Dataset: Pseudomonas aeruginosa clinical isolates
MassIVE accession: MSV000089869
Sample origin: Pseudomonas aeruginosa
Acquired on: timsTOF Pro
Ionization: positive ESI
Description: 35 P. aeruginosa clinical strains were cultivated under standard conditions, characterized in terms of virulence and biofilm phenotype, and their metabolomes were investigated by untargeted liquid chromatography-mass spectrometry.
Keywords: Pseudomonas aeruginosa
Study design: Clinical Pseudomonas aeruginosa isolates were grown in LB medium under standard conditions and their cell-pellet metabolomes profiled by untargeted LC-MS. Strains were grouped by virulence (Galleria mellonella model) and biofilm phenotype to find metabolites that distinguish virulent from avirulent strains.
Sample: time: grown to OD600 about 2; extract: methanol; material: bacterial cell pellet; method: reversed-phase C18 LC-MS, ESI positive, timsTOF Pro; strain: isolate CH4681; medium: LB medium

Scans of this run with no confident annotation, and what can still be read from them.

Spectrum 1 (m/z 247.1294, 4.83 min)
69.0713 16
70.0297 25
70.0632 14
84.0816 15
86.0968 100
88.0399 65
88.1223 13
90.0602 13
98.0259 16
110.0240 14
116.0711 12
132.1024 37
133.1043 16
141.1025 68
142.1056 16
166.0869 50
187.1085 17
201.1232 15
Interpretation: Tentatively aspartylleucine, CC(C)CC(NC(=O)C(N)CC(=O)O)C(=O)O or a related isomer (C10H18N2O5, [M+H]+). Likely class: Carboxylic acids and derivatives.
Peak assignments: 70.0297: C3H4NO+; 84.0816: C5H10N+; 86.0968: C5H12N+; 88.0399: C3H6NO2+; 110.0240: C5H4NO2+; 116.0711: C5H10NO2+; 132.1024: C6H14NO2+; 141.1025: C7H13N2O+; 166.0869: C9H12NO2+ loss of CH7NO3; 187.1085: C8H15N2O3+ loss of C2H4O2; 201.1232: C9H17N2O3+ loss of CH2O2
Ranked candidates for C10H18N2O5 [M+H]+: aspartylleucine, CC(C)CC(NC(=O)C(N)CC(=O)O)C(=O)O, p=0.60; Asp-Ile, CCC(C)C(NC(=O)C(N)CC(=O)O)C(=O)O, p=0.08; none of these, p=0.32

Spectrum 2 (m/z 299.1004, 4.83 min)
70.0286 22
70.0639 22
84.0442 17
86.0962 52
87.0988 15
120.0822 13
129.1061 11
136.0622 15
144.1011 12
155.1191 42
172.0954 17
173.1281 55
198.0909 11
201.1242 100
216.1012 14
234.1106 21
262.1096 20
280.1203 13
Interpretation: C9H20N2O7P+; most likely C9H19N2O7P as [M+H]+. No structure assigned. This scan alone may not settle the call.
Peak assignments: 70.0286: C3H4NO+; 84.0442: C4H6NO+; 86.0962: C5H12N+; 136.0622: C7H8N2O+•; 144.1011: C7H14NO2+; 173.1281: C8H17N2O2+; 201.1242: C9H17N2O3+ loss of H3PO4

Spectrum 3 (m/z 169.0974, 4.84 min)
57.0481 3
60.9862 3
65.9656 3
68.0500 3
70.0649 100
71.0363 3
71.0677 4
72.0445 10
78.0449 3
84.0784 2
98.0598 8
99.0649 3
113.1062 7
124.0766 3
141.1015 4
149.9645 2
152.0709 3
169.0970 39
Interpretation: Tentatively Cyclo(-Ala-Pro), CC1N=C(O)C2CCCN2C1=O (C8H12N2O2, [M+H]+). Likely class: Carboxylic acids and derivatives.
Peak assignments: 70.0649: C4H8N+ loss of C4H5NO2; 72.0445: C3H6NO+ loss of C5H7NO; 98.0598: C5H8NO+ loss of C3H5NO; 169.0970: C8H13N2O2+ (precursor)
Ranked candidates for C8H12N2O2 [M+H]+: Cyclo(-Ala-Pro), CC1N=C(O)C2CCCN2C1=O, p=0.69; none of these, p=0.31

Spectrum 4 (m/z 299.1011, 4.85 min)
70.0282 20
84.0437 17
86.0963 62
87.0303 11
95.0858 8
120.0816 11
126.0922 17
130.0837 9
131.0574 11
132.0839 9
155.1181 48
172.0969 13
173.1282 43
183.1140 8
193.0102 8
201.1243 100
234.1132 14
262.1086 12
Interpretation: C9H20N2O7P+; most likely C9H19N2O7P as [M+H]+. No structure assigned. Likely class: Carboxylic acids and derivatives.
Peak assignments: 70.0282: C3H4NO+; 84.0437: C4H6NO+; 86.0963: C5H12N+; 95.0858: C7H11+; 120.0816: C8H10N+; 126.0922: C7H12NO+; 155.1181: C8H15N2O+; 172.0969: C8H14NO3+; 173.1282: C8H17N2O2+; 183.1140: C7H20O3P+
Ranked candidates for C9H19N2O7P [M+H]+: CC(C)CC(NC(=O)C(N)COP(=O)(O)O)C(=O)O (in silico), p=0.07; CCC(C)C(NC(=O)C(N)COP(=O)(O)O)C(=O)O (in silico), p=0.04; none of these, p=0.89

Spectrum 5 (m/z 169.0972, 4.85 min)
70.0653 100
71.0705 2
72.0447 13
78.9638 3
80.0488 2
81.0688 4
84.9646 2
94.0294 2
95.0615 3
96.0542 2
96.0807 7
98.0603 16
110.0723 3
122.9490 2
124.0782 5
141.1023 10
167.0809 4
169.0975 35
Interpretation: Tentatively Cyclo(-Ala-Pro), CC1N=C(O)C2CCCN2C1=O (C8H12N2O2, [M+H]+).
Peak assignments: 70.0653: C4H8N+ loss of C4H5NO2; 72.0447: C3H6NO+ loss of C5H7NO; 96.0807: C6H10N+ loss of C2H3NO2; 98.0603: C5H8NO+ loss of C3H5NO; 141.1023: C7H13N2O+ loss of CO; 169.0975: C8H13N2O2+ (precursor)
Ranked candidates for C8H12N2O2 [M+H]+: Cyclo(-Ala-Pro), CC1N=C(O)C2CCCN2C1=O, p=0.70; none of these, p=0.30

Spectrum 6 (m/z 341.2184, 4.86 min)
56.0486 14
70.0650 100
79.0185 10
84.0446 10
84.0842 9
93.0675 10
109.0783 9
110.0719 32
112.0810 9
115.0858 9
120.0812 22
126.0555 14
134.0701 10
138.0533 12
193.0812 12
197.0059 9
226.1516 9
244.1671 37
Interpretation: C16H29N4O4+; most likely C16H28N4O4 as [M+H]+. No structure assigned.
Peak assignments: 56.0486: C3H6N+; 70.0650: C4H8N+; 79.0185: C5H3O+; 84.0446: C4H6NO+; 110.0719: C5H8N3+; 115.0858: C5H11N2O+; 120.0812: C8H10N+; 126.0555: C6H8NO2+; 138.0533: C5H6N4O+•

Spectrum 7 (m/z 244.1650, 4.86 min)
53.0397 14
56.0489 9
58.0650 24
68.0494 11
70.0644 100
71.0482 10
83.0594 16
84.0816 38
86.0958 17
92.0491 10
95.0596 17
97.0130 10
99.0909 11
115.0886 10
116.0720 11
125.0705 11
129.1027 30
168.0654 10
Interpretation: Best ion formula, uncertain: C11H22N3O3+. This scan alone may not settle the call.
Peak assignments: 56.0489: C3H6N+; 58.0650: C3H8N+; 68.0494: C4H6N+; 70.0644: C4H8N+; 71.0482: C4H7O+; 83.0594: C4H7N2+; 84.0816: C5H10N+; 86.0958: C5H12N+; 92.0491: C6H6N+; 95.0596: C5H7N2+; 99.0909: C5H11N2+; 125.0705: C6H9N2O+; 129.1027: C6H13N2O+
Ranked candidates for C11H21N3O3 [M+H]+: prolyllysine, NCCCCC(NC(=O)C1CCCN1)C(=O)O, p=0.11; Lysylproline, NCCCCC(N)C(=O)N1CCCC1C(=O)O, p=0.05; none of these, p=0.84

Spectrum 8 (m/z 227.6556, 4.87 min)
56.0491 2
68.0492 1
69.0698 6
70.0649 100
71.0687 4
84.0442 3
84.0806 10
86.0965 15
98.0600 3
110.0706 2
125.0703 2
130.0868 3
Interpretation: Unknown.

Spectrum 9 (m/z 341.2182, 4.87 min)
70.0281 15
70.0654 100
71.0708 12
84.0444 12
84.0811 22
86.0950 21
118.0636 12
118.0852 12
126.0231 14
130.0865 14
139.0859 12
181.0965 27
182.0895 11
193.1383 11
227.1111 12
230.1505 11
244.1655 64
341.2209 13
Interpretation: C16H29N4O4+; most likely C16H28N4O4 as [M+H]+. No structure assigned.
Peak assignments: 70.0281: C3H4NO+; 70.0654: C4H8N+; 84.0444: C4H6NO+; 84.0811: C5H10N+; 130.0865: C6H12NO2+; 139.0859: C7H11N2O+; 181.0965: C9H13N2O2+; 230.1505: C10H20N3O3+; 244.1655: C11H22N3O3+ loss of C5H7NO; 341.2209: C16H29N4O4+ (precursor)
Ranked candidates for C16H28N4O4 [M+H]+: prolylprolyllysine, NCCCCC(NC(=O)C1CCCN1C(=O)C1CCCN1)C(=O)O, p=0.20; Pro-Lys-Pro, NCCCCC(NC(=O)C1CCCN1)C(=O)N1CCCC1C(=O)O, p=0.05; none of these, p=0.75

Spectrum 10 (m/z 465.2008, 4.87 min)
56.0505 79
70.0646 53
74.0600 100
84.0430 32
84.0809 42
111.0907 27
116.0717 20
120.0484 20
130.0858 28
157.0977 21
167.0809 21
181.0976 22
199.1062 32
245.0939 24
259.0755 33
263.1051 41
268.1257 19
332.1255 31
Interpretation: Best ion formula, uncertain: C18H33N4O8S+.
Peak assignments: 70.0646: C4H8N+; 74.0600: C3H8NO+; 84.0809: C5H10N+; 111.0907: C6H11N2+; 120.0484: C4H10NOS+; 130.0858: C6H12NO2+; 157.0977: C7H13N2O2+; 167.0809: C8H11N2O2+; 181.0976: C9H13N2O2+; 245.0939: C16H11N3+•; 259.0755: C10H15N2O4S+; 263.1051: C10H19N2O4S+
Ranked candidates for C18H32N4O8S [M+H]+: CC(O)C(NC(=O)C(N)CCS(C)=O)C(=O)NC(C(=O)N1CCCC1C(=O)O)C(C)O (in silico), p=0.08; CC(O)C(N)C(=O)NC(CCS(C)=O)C(=O)NC(C(=O)N1CCCC1C(=O)O)C(C)O (in silico), p=0.04; none of these, p=0.88

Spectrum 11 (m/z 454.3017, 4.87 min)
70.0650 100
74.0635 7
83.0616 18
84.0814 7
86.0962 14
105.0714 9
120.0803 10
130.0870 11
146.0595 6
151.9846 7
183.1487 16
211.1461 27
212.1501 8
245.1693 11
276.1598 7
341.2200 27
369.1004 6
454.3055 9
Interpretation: Best ion formula, uncertain: C22H40N5O5+.
Peak assignments: 70.0650: C4H8N+; 84.0814: C5H10N+; 86.0962: C5H12N+; 120.0803: C8H10N+; 130.0870: C6H12NO2+; 146.0595: C9H8NO+; 183.1487: C10H19N2O+; 276.1598: C16H22NO3+; 454.3055: C22H40N5O5+ (precursor)

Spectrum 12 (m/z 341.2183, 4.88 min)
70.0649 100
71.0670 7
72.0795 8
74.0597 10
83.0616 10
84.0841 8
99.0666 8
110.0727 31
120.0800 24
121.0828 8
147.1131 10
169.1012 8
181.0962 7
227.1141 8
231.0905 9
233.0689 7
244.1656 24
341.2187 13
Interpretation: C16H29N4O4+; most likely C16H28N4O4 as [M+H]+. No structure assigned.
Peak assignments: 70.0649: C4H8N+; 74.0597: C3H8NO+; 120.0800: C8H10N+; 147.1131: C6H15N2O2+; 169.1012: C13H13+; 181.0962: C9H13N2O2+; 227.1141: C9H15N4O3+; 244.1656: C11H22N3O3+ loss of C5H7NO; 341.2187: C16H29N4O4+ (precursor)
Ranked candidates for C16H28N4O4 [M+H]+: Pro-Lys-Pro, NCCCCC(NC(=O)C1CCCN1)C(=O)N1CCCC1C(=O)O, p=0.07; prolylprolyllysine, NCCCCC(NC(=O)C1CCCN1C(=O)C1CCCN1)C(=O)O, p=0.06; Lys-Pro-Pro, NCCCCC(N)C(=O)N1CCCC1C(=O)N1CCCC1C(=O)O, p=0.04; none of these, p=0.83

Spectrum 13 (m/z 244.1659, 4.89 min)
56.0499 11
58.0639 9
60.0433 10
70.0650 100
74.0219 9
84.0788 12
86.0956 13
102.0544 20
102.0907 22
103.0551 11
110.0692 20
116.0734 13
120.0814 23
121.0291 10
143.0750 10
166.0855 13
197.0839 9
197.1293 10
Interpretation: Composition C11H22N3O3+; not identified further. This scan alone may not settle the call.
Peak assignments: 56.0499: C3H6N+; 70.0650: C4H8N+; 86.0956: C5H12N+; 102.0544: C4H8NO2+; 102.0907: C5H12NO+; 103.0551: C8H7+; 120.0814: C8H10N+; 121.0291: C7H5O2+; 166.0855: C9H12NO2+ loss of C2H10N2O; 197.1293: C10H17N2O2+ loss of CH5NO
Ranked candidates for C11H21N3O3 [M+H]+: prolyllysine, NCCCCC(NC(=O)C1CCCN1)C(=O)O, p=0.11; Lysylproline, NCCCCC(N)C(=O)N1CCCC1C(=O)O, p=0.05; none of these, p=0.84

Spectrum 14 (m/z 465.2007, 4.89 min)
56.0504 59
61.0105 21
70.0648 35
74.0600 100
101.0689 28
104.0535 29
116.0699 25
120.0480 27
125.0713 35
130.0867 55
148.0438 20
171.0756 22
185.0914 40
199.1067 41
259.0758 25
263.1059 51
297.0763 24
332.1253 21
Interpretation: C18H33N4O8S+; most likely C18H32N4O8S as [M+H]+. No structure assigned. Likely class: Polypeptides. This scan alone may not settle the call.
Peak assignments: 56.0504: C3H6N+; 61.0105: C2H5S+; 70.0648: C4H8N+; 74.0600: C3H8NO+; 104.0535: C4H10NS+; 116.0699: C5H10NO2+; 120.0480: C4H10NOS+; 125.0713: C6H9N2O+; 130.0867: C6H12NO2+; 171.0756: C7H11N2O3+; 185.0914: C8H13N2O3+; 199.1067: C9H15N2O3+; 263.1059: C10H19N2O4S+
Ranked candidates for C18H32N4O8S [M+H]+: CC(O)C(N)C(=O)NC(C(=O)NC(CCS(C)=O)C(=O)N1CCCC1C(=O)O)C(C)O (in silico), p=0.12; none of these, p=0.88

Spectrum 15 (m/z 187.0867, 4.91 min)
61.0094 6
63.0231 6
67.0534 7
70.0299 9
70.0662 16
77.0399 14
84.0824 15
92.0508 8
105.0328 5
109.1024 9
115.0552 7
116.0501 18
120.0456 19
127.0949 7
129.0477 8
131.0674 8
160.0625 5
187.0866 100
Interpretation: Best ion formula, uncertain: C11H11N2O+. This scan alone may not settle the call.

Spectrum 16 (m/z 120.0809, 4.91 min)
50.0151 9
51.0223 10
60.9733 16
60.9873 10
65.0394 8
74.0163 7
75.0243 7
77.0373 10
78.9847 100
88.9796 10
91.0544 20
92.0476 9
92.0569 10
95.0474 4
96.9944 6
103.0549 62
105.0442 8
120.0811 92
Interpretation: Composition C8H10N+; not identified further. This scan alone may not settle the call.

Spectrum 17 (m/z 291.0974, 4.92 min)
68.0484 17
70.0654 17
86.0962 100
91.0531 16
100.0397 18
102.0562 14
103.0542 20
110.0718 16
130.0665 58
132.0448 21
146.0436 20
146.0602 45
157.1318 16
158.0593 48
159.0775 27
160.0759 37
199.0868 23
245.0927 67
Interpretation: Best ion formula, uncertain: C14H15N2O5+. This scan alone may not settle the call.

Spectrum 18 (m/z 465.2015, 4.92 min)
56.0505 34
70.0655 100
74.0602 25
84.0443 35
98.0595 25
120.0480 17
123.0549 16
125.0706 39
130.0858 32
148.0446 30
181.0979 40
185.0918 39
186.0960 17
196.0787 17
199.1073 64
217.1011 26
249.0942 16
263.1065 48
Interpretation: C18H33N4O8S+; most likely C18H32N4O8S as [M+H]+. No structure assigned. Likely class: Polypeptides. This scan alone may not settle the call.
Peak assignments: 70.0655: C4H8N+; 74.0602: C3H8NO+; 84.0443: C4H6NO+; 98.0595: C5H8NO+; 120.0480: C4H10NOS+; 123.0549: C6H7N2O+; 125.0706: C6H9N2O+; 130.0858: C6H12NO2+; 181.0979: C9H13N2O2+; 185.0918: C8H13N2O3+; 196.0787: C10H14NOS+; 199.1073: C9H15N2O3+; 249.0942: C14H17O2S+; 263.1065: C10H19N2O4S+
Ranked candidates for C18H32N4O8S [M+H]+: CC(O)C(N)C(=O)NC(C(=O)NC(CCS(C)=O)C(=O)N1CCCC1C(=O)O)C(C)O (in silico), p=0.11; none of these, p=0.89

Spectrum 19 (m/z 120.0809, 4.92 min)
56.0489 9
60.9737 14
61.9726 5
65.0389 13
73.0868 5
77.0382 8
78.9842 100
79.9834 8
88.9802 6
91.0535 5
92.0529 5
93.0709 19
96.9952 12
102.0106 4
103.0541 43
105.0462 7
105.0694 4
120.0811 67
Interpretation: Composition C8H10N+; not identified further. This scan alone may not settle the call.

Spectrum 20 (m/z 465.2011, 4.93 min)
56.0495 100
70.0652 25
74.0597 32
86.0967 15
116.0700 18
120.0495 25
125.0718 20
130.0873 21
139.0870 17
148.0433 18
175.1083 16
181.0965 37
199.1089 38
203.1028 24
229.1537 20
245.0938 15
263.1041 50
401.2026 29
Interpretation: C18H33N4O8S+; most likely C18H32N4O8S as [M+H]+. No structure assigned. This scan alone may not settle the call.
Peak assignments: 56.0495: C3H6N+; 70.0652: C4H8N+; 74.0597: C3H8NO+; 86.0967: C5H12N+; 116.0700: C5H10NO2+; 125.0718: C6H9N2O+; 139.0870: C7H11N2O+; 148.0433: C5H10NO2S+; 175.1083: C7H15N2O3+; 181.0965: C9H13N2O2+; 203.1028: C8H15N2O4+; 229.1537: C11H21N2O3+; 245.0938: C16H11N3+•; 401.2026: C17H29N4O7+ loss of CH4OS
Ranked candidates for C18H32N4O8S [M+H]+: CC(O)C(N)C(=O)NC(C(=O)NC(CCS(C)=O)C(=O)N1CCCC1C(=O)O)C(C)O (in silico), p=0.12; none of these, p=0.88

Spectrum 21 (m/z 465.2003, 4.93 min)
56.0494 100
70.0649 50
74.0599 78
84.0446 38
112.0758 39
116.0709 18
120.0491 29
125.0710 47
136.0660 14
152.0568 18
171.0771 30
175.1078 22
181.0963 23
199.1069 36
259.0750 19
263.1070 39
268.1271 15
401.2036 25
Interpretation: C18H33N4O8S+; most likely C18H32N4O8S as [M+H]+. No structure assigned. This scan alone may not settle the call.
Peak assignments: 56.0494: C3H6N+; 70.0649: C4H8N+; 74.0599: C3H8NO+; 84.0446: C4H6NO+; 112.0758: C6H10NO+; 116.0709: C5H10NO2+; 125.0710: C6H9N2O+; 171.0771: C7H11N2O3+; 175.1078: C7H15N2O3+; 181.0963: C9H13N2O2+; 199.1069: C9H15N2O3+; 259.0750: C10H15N2O4S+; 401.2036: C17H29N4O7+ loss of CH4OS

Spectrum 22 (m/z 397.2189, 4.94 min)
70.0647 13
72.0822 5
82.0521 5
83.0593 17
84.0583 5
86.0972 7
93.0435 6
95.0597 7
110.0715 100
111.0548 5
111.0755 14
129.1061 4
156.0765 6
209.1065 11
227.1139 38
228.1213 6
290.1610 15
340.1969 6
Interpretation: C17H29N6O5+; most likely C17H28N6O5 as [M+H]+. No structure assigned.
Peak assignments: 70.0647: C4H8N+; 86.0972: C5H12N+; 95.0597: C5H7N2+; 110.0715: C5H8N3+; 111.0548: C5H7N2O+; 156.0765: C6H10N3O2+; 209.1065: C14H13N2+; 227.1139: C9H15N4O3+; 290.1610: C14H20N5O2+; 340.1969: C15H26N5O4+ loss of C2H3NO

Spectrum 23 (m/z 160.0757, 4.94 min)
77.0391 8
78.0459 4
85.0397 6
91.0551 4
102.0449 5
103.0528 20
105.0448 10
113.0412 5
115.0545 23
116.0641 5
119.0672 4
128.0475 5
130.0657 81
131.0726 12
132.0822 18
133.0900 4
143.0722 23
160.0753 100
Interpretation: Tentatively quinolin-4-ylmethanol, OCc1ccnc2ccccc12 (C10H9NO, [M+H]+). Likely class: Quinolines and derivatives. This scan alone may not settle the call.
Peak assignments: 77.0391: C6H5+ loss of C4H5NO; 91.0551: C7H7+ loss of C3H3NO; 115.0545: C9H7+ loss of CH3NO; 130.0657: C9H8N+ loss of CH2O; 131.0726: C9H9N+•; 143.0722: C10H9N+•; 160.0753: C10H10NO+ (precursor)
Ranked candidates for C10H9NO [M+H]+: quinolin-4-ylmethanol, OCc1ccnc2ccccc12, p=0.55; none of these, p=0.45

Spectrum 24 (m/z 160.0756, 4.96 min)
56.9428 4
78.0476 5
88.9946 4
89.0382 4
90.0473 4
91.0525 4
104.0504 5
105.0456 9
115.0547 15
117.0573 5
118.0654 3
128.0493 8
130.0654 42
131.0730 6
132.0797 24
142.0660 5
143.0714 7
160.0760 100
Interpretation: Tentatively quinolin-4-ylmethanol, OCc1ccnc2ccccc12 (C10H9NO, [M+H]+). This scan alone may not settle the call.
Peak assignments: 89.0382: C7H5+ loss of C3H5NO; 104.0504: C7H6N+ loss of C3H4O; 115.0547: C9H7+ loss of CH3NO; 118.0654: C8H8N+ loss of C2H2O; 128.0493: C9H6N+ loss of CH4O; 130.0654: C9H8N+ loss of CH2O; 131.0730: C9H9N+•; 142.0660: C10H8N+ loss of H2O; 160.0760: C10H10NO+ (precursor)
Ranked candidates for C10H9NO [M+H]+: quinolin-4-ylmethanol, OCc1ccnc2ccccc12, p=0.64; none of these, p=0.36

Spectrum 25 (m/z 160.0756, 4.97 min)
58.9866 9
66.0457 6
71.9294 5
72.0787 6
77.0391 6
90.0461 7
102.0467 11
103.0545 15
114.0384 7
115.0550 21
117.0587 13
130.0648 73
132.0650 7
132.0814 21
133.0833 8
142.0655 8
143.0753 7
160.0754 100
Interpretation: Tentatively quinolin-4-ylmethanol, OCc1ccnc2ccccc12 (C10H9NO, [M+H]+). This scan alone may not settle the call.
Peak assignments: 77.0391: C6H5+ loss of C4H5NO; 102.0467: C8H6+•; 103.0545: C8H7+ loss of C2H3NO; 115.0550: C9H7+ loss of CH3NO; 130.0648: C9H8N+ loss of CH2O; 132.0814: C9H10N+ loss of CO; 142.0655: C10H8N+ loss of H2O; 160.0754: C10H10NO+ (precursor)
Ranked candidates for C10H9NO [M+H]+: quinolin-4-ylmethanol, OCc1ccnc2ccccc12, p=0.64; none of these, p=0.36
